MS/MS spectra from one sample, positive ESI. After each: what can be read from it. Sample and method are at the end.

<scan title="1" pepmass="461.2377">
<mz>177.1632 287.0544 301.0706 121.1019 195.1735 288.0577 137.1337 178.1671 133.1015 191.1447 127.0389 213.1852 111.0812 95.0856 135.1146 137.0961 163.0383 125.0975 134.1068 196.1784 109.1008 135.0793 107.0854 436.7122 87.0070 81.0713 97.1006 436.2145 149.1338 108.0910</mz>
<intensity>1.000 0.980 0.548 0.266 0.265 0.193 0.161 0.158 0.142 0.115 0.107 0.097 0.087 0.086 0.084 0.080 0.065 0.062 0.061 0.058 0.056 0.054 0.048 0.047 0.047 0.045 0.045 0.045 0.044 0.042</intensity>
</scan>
Best ion formula, uncertain: C22H37O10+. Another ion of the same compound would help confirm this. Retention 254 s.

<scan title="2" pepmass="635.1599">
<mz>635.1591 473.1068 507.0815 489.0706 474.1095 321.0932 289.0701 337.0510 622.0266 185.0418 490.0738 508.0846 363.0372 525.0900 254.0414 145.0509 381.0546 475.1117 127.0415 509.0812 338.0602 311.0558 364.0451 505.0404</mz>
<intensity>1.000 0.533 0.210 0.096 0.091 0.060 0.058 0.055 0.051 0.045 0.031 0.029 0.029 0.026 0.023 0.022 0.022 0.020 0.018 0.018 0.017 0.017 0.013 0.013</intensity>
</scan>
Best ion formula, uncertain: C27H32NaO16+. Retention 188 s.
Peaks:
185.0418: C6H10NaO5+
289.0701: C15H13O6+
321.0932: C14H18NaO7+
363.0372: C7H16NaO15+
473.1068: C21H22NaO11+ loss of C6H10O5
525.0900: C22H21O15+ loss of C5H11NaO
635.1591: C27H32NaO16+ precursor

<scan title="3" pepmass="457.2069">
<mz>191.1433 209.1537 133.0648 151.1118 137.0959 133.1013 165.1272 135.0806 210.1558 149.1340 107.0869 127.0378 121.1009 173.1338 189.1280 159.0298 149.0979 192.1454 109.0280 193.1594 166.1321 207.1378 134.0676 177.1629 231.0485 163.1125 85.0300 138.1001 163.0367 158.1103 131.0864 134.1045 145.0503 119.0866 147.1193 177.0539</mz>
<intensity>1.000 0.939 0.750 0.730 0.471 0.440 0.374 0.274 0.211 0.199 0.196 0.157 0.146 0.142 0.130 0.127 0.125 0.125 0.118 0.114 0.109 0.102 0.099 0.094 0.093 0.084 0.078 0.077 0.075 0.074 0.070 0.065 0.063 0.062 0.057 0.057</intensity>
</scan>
C22H33O10+; most likely C22H32O10 as [M+H]+. No structure assigned. This scan alone may not settle the call. Retention 255 s.
Ranked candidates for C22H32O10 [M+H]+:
CC1=CC(=O)CC(C)(C)C1C=CC(C)OC1OC(COC(=O)CC(=O)O)C(O)C(O)C1O (in silico), p=0.14
not listed, p=0.86
Peaks:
109.0280: C6H5O2+
119.0866: C9H11+
121.1009: C9H13+
131.0864: C10H11+
133.0648: C9H9O+
133.1013: C10H13+
135.0806: C9H11O+
137.0959: C9H13O+
145.0503: C6H9O4+
151.1118: C10H15O+
159.0298: C6H7O5+
163.1125: C11H15O+
165.1272: C11H17O+
177.0539: C10H9O3+
189.1280: C13H17O+
191.1433: C13H19O+
193.1594: C13H21O+
207.1378: C13H19O2+
209.1537: C13H21O2+

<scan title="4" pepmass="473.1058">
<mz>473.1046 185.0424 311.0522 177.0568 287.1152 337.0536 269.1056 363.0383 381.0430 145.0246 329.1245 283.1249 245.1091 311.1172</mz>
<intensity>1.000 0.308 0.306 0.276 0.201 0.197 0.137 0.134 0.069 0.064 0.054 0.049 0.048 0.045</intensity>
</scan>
Best ion formula, uncertain: C21H22NaO11+. This scan alone may not settle the call. Retention 208 s.

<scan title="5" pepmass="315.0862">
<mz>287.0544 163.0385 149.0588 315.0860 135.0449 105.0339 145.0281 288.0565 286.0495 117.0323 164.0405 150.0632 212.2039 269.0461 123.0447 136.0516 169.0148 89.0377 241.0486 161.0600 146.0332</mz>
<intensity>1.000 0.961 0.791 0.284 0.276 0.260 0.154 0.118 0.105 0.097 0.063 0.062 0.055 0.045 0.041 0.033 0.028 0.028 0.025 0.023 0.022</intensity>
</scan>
C17H15O6+; most likely C17H14O6 as [M+H]+. No structure assigned. Retention 302 s.
Ranked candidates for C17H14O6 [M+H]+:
3,4-Dihydroxycinnamoyl-(Z)-2-(3,4-dihydroxyphenyl)ethenol, O=C(C=Cc1ccc(O)c(O)c1)OC=Cc1ccc(O)c(O)c1, p=0.26
O=C(C=Cc1ccc(O)c(O)c1)Cc1ccc(O)cc1C(=O)O, p=0.06
O=C(C=Cc1ccc(O)c(O)c1)OC=Cc1cc(O)cc(O)c1, p=0.04
not listed, p=0.64
Peaks:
105.0339: C7H5O+
123.0447: C7H7O2+ loss of C10H8O4
135.0449: C8H7O2+ loss of C9H8O4
145.0281: C9H5O2+ loss of C8H10O4
163.0385: C9H7O3+ loss of C8H8O3
287.0544: C15H11O6+ loss of C2H4
315.0860: C17H15O6+ precursor

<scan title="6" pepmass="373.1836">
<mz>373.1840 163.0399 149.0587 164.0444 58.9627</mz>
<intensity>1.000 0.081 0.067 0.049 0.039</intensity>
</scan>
Best ion formula, uncertain: C16H30NaO8+. This scan alone may not settle the call. Retention 170 s.
Ranked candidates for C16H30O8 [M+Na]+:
p-Menthane-1,7,8-triol 8-glucoside, CC(C)(OC1OC(CO)C(O)C(O)C1O)C1CCC(O)(CO)CC1, p=0.10
CC(=CCOC1OC(CO)C(O)C(O)C1O)CCC(O)C(C)(C)O, p=0.03
C=CC(C)(CCC(O)C(C)(C)O)OC1OC(CO)C(O)C(O)C1O, p=0.03
not listed, p=0.84
Peaks:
163.0399: C9H7O3+
373.1840: C16H30NaO8+ precursor

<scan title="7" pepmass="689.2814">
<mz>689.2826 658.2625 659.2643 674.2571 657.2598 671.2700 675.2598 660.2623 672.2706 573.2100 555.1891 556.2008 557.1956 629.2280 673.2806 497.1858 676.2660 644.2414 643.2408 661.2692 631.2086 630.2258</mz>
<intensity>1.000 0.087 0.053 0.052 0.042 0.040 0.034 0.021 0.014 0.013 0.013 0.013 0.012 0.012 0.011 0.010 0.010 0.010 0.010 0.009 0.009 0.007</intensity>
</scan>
Losses from the precursor: H2O to 671.2700, C2H6O to 643.2408. Retention 371 s.

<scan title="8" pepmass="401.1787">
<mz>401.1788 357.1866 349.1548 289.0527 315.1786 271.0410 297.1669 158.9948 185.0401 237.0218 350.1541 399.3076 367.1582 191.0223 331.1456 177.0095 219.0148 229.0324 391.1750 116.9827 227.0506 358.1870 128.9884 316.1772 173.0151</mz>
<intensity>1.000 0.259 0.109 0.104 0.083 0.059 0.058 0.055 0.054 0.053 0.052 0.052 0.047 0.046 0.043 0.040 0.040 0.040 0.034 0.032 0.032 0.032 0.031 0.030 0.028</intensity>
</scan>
Best ion formula, uncertain: C17H30NaO9+. Retention 297 s.

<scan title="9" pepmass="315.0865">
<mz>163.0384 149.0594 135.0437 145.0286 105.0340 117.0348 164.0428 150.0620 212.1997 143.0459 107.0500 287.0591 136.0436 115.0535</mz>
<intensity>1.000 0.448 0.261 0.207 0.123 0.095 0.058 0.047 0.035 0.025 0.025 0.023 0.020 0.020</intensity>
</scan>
C17H15O6+; most likely C17H14O6 as [M+H]+. No structure assigned. Retention 301 s.
Ranked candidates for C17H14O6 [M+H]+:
3,4-Dihydroxycinnamoyl-(Z)-2-(3,4-dihydroxyphenyl)ethenol, O=C(C=Cc1ccc(O)c(O)c1)OC=Cc1ccc(O)c(O)c1, p=0.27
O=C(C=Cc1ccc(O)c(O)c1)Cc1ccc(O)cc1C(=O)O, p=0.06
O=C(C=Cc1ccc(O)c(O)c1)OC=Cc1cc(O)cc(O)c1, p=0.04
not listed, p=0.63
Peaks:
105.0340: C7H5O+
135.0437: C8H7O2+ loss of C9H8O4
145.0286: C9H5O2+ loss of C8H10O4
149.0594: C9H9O2+ loss of C8H6O4
163.0384: C9H7O3+ loss of C8H8O3

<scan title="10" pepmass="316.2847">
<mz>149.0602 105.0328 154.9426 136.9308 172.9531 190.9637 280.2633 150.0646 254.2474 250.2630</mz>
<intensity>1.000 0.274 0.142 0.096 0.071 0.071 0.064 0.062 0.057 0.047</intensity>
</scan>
Best ion formula, uncertain: C18H38NO3+. Retention 374 s.

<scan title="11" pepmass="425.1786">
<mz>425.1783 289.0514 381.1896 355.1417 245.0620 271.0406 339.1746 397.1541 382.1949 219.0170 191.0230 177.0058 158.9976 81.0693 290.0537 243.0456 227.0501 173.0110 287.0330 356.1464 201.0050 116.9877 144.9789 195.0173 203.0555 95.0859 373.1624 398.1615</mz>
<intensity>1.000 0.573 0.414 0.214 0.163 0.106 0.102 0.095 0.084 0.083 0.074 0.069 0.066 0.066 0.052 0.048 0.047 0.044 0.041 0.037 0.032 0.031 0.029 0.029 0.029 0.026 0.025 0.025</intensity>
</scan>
Composition C19H30NaO9+; not identified further. This scan alone may not settle the call. Retention 307 s.

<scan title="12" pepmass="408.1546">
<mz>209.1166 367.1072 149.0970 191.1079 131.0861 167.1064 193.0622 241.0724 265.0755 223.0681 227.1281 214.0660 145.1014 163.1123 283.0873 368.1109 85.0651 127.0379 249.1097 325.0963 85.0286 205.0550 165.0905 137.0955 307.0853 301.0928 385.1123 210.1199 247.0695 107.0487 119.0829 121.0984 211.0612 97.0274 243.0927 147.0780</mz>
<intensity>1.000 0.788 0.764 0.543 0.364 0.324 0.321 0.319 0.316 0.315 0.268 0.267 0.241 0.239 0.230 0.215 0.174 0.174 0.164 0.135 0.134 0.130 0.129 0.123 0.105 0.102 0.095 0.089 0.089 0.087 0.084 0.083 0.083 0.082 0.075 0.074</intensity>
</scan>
By mass alone: 163.1123 C11H15O+, 145.1014 C11H13+, 131.0861 C10H11+, 85.0651 C5H9O+, 85.0286 C4H5O2+. Retention 193 s.

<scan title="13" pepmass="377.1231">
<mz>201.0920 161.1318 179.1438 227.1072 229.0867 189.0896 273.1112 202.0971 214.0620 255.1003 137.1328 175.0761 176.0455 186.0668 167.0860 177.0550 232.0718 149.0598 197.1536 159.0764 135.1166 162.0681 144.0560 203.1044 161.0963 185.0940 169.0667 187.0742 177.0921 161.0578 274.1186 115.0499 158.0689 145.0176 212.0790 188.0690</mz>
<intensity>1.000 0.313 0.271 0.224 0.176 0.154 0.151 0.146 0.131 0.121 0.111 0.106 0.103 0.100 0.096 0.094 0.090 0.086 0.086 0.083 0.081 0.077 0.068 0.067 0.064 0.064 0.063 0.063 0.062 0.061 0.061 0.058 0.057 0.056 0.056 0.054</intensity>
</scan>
Best ion formula, uncertain: C19H21O8+. Retention 271 s.
Peaks:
135.1166: C10H15+
149.0598: C9H9O2+
161.0963: C11H13O+
161.1318: C12H17+
167.0860: C13H11+
175.0761: C11H11O2+
177.0550: C10H9O3+
177.0921: C11H13O2+
201.0920: C13H13O2+ loss of C6H8O6
214.0620: C13H10O3+•
227.1072: C15H15O2+ loss of C4H6O6
229.0867: C14H13O3+ loss of C5H8O5
273.1112: C16H17O4+ loss of C3H4O4

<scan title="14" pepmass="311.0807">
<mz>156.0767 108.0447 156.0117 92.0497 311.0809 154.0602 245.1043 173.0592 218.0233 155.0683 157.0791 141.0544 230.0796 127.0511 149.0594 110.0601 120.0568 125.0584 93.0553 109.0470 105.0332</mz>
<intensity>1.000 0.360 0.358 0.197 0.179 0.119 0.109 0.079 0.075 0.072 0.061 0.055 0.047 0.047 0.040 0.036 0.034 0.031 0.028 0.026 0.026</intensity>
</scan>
[M+H]+ of C12H14N4O4S, probably Sulfadimethoxine, COc1cc(NS(=O)(=O)c2ccc(N)cc2)nc(OC)n1. Retention 264 s.
Ranked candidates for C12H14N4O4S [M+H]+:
Sulfadimethoxine, COc1cc(NS(=O)(=O)c2ccc(N)cc2)nc(OC)n1, p=0.78
sulphamoprine, COc1cc(OC)nc(NS(=O)(=O)c2ccc(N)cc2)n1, p=0.09
Sulfadoxine, COc1ncnc(NS(=O)(=O)c2ccc(N)cc2)c1OC, p=0.05
not listed, p=0.08
Peaks:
92.0497: C6H6N+ (*c1ccc(N)cc1)
108.0447: C6H6NO+
127.0511: C5H7N2O2+ loss of C7H8N2O2S
141.0544: C7H9O3+ loss of C5H6N4OS
149.0594: C9H9O2+ loss of C3H6N4O2S
156.0117: C6H6NO2S+ (*S(=O)(=O)c1ccc(N)cc1)
156.0767: C6H10N3O2+ (*Nc1cc(OC)nc(OC)n1)
218.0233: C6H8N3O4S+ (*S(=O)(=O)Nc1cc(OC)nc(OC)n1)
245.1043: C12H13N4O2+ loss of H2O2S
311.0809: C12H15N4O4S+ precursor

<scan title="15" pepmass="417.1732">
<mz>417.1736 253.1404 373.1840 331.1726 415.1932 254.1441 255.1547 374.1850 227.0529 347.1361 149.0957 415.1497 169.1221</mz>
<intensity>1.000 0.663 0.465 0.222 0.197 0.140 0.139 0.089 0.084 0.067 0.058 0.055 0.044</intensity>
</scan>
Tentatively CCCC(C)OC1OC(COC(=O)CC(C)(O)CC(=O)O)C(O)C(O)C1O or a related isomer (C17H30O10, [M+Na]+). This scan alone may not settle the call. Retention 227 s.
Ranked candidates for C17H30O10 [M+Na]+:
CCCC(C)OC1OC(COC(=O)CC(C)(O)CC(=O)O)C(O)C(O)C1O, p=0.65
not listed, p=0.35
Peaks:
149.0957: C10H13O+
169.1221: C10H17O2+
227.0529: C8H12NaO6+ loss of C9H18O4
253.1404: C12H22NaO4+ loss of C5H8O6
331.1726: C14H28NaO7+ loss of C3H2O3
373.1840: C16H30NaO8+ loss of CO2
417.1736: C17H30NaO10+ precursor

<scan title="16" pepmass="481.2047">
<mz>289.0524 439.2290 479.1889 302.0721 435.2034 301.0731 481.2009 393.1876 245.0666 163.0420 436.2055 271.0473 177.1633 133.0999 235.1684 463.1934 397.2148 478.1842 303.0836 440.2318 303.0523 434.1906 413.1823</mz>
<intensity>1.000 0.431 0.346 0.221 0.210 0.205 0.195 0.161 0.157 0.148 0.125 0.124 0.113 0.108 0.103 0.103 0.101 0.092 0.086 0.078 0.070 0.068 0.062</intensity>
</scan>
Composition C22H34NaO10+; not identified further. This scan alone may not settle the call. Retention 255 s.

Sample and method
Source given for the study: food metagenome
MS platform: maXis
Material: Thyme
Setting: solid material, frozen
Method: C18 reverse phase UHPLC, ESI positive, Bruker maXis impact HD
Food category: food_source_plant
Extract: ethanol-water (19:1)
Dataset: GFOP - Food - Beverage - Data set 1
